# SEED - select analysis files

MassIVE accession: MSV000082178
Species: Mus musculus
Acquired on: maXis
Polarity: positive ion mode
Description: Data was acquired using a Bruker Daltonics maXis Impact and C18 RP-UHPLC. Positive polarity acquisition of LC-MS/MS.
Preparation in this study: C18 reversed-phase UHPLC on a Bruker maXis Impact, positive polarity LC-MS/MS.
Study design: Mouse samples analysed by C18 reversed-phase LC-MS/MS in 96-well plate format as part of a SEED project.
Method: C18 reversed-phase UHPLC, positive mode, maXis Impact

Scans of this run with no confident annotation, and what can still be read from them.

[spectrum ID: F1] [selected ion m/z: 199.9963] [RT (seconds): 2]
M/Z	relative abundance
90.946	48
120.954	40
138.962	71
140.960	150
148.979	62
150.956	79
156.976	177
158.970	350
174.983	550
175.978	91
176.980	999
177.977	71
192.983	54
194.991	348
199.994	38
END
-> Likely inorganic or metal-containing ion. Confidence 0.80.

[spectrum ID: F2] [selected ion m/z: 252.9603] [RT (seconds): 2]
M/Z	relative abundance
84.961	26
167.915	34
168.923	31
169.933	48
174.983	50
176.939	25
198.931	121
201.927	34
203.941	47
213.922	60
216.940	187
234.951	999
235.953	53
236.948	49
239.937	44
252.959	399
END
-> Likely inorganic or metal-containing ion. Confidence 0.80.

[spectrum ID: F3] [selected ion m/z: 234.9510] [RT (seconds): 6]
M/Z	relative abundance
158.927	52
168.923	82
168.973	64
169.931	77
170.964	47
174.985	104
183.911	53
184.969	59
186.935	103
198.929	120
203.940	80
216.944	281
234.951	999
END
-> Likely inorganic or metal-containing ion. Confidence 0.80.

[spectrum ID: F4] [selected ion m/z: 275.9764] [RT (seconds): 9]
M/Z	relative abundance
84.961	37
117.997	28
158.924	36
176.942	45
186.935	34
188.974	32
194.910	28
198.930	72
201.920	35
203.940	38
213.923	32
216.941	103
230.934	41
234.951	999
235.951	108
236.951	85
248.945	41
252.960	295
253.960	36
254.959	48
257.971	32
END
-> Likely inorganic or metal-containing ion. Confidence 0.80.

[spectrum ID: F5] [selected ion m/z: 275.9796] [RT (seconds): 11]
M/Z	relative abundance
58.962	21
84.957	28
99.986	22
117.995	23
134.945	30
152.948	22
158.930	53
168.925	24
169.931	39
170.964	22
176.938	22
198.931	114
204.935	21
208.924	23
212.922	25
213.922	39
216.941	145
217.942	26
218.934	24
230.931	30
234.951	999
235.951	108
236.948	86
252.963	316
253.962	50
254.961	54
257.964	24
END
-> Likely inorganic or metal-containing ion. Confidence 0.80.

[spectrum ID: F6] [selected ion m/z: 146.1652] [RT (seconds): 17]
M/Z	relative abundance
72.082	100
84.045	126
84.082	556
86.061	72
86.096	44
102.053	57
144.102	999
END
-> Likely spermidine, NCCCCNCCCN (C7H19N3, [M+H]+). Much of the strong signal is not assigned to this ion.

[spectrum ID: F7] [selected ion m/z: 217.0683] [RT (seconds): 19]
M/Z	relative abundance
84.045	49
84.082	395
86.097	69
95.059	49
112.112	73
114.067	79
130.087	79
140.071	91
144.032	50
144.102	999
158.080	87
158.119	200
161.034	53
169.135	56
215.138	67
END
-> Small ions: 140.071 C7H10NO2+. No formula scored well. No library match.

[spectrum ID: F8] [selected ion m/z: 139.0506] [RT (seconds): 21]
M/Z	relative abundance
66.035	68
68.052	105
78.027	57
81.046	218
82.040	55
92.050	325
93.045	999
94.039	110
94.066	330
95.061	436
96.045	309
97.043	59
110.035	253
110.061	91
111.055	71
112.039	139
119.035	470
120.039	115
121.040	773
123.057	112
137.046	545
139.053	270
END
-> Likely Urocanic acid, O=C(O)C=Cc1cnc[nH]1 (C6H6N2O2, [M+H]+). Confidence 0.81.
Structure candidates for C6H6N2O2 [M+H]+, most likely first: 0.81 Urocanic acid, O=C(O)C=Cc1cnc[nH]1 | 0.06 2-(1H-pyrimidin-6-ylidene)acetic acid, O=C(O)C=C1C=CN=CN1 | 0.13 other
Peak assignments: 66.035 = C4H4N+ | 93.045 = C5H5N2+ | 95.061 = C5H7N2+ | 96.045 = C5H6NO+ | 111.055 = C5H7N2O+ | 112.039 = C5H6NO2+ | 121.040 = C6H5N2O+

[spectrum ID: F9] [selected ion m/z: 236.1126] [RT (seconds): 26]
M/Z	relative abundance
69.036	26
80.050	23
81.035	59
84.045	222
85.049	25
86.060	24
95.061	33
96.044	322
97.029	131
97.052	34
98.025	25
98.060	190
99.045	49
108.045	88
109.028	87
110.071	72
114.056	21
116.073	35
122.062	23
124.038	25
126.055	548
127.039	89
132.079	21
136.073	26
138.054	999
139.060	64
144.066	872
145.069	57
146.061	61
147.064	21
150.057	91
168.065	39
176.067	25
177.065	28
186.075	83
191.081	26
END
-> Tentatively Methyl 2-acetamido-2-deoxy-glucopyranoside, COC1OC(CO)C(O)C(O)C1NC(C)=O (C9H17NO6, [M+H]+). Confidence 0.53.
Structure candidates for C9H17NO6 [M+H]+, most likely first: 0.53 Methyl 2-acetamido-2-deoxy-glucopyranoside, COC1OC(CO)C(O)C(O)C1NC(C)=O | 0.12 COC1C(O)C(CO)OC(O)C1NC(C)=O | 0.35 other
Peak assignments: 84.045 = C4H6NO+ | 96.044 = C5H6NO+ | 97.029 = C5H5O2+ | 98.060 = C5H8NO+ | 99.045 = C5H7O2+ | 108.045 = C6H6NO+ | 109.028 = C6H5O2+ | 126.055 = C6H8NO2+ | 127.039 = C6H7O3+ | 138.054 = C7H8NO2+ | 144.066 = C6H10NO3+

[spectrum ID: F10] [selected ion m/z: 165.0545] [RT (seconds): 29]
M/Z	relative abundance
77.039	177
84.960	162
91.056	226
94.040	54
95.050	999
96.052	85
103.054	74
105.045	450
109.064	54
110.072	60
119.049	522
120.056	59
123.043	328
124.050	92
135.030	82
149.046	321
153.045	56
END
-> Best ion formula, uncertain: C9H9O3+. A better scan would help confirm this. Confidence 0.77.
Peak assignments: 77.039 = C6H5+ | 95.050 = C6H7O+ | 103.054 = C8H7+ | 109.064 = C7H9O+ | 119.049 = C8H7O+ | 123.043 = C7H7O2+

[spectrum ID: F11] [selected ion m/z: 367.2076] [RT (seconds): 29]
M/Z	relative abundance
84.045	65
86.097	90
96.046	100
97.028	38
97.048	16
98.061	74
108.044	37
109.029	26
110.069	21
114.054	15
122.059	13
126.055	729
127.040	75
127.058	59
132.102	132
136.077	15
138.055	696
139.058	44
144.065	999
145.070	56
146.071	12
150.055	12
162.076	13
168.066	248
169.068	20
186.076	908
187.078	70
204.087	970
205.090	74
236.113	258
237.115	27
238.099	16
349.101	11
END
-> Small ions: 144.065 C6H10NO3+, 138.055 C7H8NO2+, 132.102 C6H14NO2+, 126.055 C6H8NO2+. Ranked ion formulas (unconfirmed): C15H31N2O8+ (score 0.26, explains 71%). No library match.

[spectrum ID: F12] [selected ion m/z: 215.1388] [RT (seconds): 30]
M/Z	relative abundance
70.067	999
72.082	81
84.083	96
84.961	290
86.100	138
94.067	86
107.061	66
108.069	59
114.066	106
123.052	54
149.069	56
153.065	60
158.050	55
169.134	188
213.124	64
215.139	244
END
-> Composition C10H19N2O3+; not identified further. A better scan would help confirm this.

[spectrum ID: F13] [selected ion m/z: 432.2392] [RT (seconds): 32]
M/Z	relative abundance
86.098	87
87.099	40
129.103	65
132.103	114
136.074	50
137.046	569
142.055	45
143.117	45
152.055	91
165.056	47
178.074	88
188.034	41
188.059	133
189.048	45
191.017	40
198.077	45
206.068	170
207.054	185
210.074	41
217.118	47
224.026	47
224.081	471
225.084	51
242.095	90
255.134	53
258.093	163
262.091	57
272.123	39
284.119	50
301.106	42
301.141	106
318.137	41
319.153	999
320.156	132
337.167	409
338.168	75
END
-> Small ions: 137.046 C5H5N4O+, 132.103 C6H14NO2+, 129.103 C6H13N2O+. No formula scored well. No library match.

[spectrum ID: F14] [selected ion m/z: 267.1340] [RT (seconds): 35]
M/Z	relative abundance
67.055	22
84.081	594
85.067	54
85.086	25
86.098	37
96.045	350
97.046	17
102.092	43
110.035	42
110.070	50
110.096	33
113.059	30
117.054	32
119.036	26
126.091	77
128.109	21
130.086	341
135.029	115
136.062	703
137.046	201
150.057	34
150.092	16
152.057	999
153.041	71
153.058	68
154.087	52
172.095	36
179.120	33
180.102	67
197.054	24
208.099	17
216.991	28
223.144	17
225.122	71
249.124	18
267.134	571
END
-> Composition C13H19N2O4+; not identified further. A better scan would help confirm this.

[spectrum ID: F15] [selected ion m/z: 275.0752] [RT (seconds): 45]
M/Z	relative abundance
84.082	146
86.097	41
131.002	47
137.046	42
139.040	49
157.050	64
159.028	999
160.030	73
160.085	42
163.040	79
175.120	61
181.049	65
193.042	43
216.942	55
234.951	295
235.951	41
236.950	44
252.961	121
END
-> [M+Na]+ of C10H12N4O4; a weak lead is Deoxyinosine, O=c1[nH]cnc2c1ncn2C1CC(O)C(CO)O1 or something close to it. Class: Purine nucleosides. Confidence 0.60.
Structure candidates for C10H12N4O4 [M+Na]+, most likely first: 0.44 Deoxyinosine, O=c1[nH]cnc2c1ncn2C1CC(O)C(CO)O1 | 0.56 other
Peak assignments: 137.046 = C5H5N4O+ | 139.040 = C7H7O3+ | 157.050 = C7H9O4+ | 159.028 = C5H4N4NaO+ | 160.085 = C7H11N3Na+

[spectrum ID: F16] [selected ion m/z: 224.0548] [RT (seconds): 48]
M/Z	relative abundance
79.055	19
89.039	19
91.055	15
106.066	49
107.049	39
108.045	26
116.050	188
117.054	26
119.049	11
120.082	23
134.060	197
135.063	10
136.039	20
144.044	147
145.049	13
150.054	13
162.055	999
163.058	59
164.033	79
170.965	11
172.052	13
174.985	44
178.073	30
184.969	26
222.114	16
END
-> C10H10NO5+; most likely C10H9NO5 as [M+H]+. No structure assigned. Confidence 0.88.
Structure candidates for C10H9NO5 [M+H]+, most likely first: 0.45 2,3-dihydro-3,5-dihydroxy-2-oxo-3-indoleacetic acid, O=C(O)CC1(O)C(=O)Nc2ccc(O)cc21 | 0.55 other
Peak assignments: 116.050 = C8H6N+ | 134.060 = C8H8NO+ | 144.044 = C9H6NO+ | 162.055 = C9H8NO2+ | 164.033 = C8H6NO3+
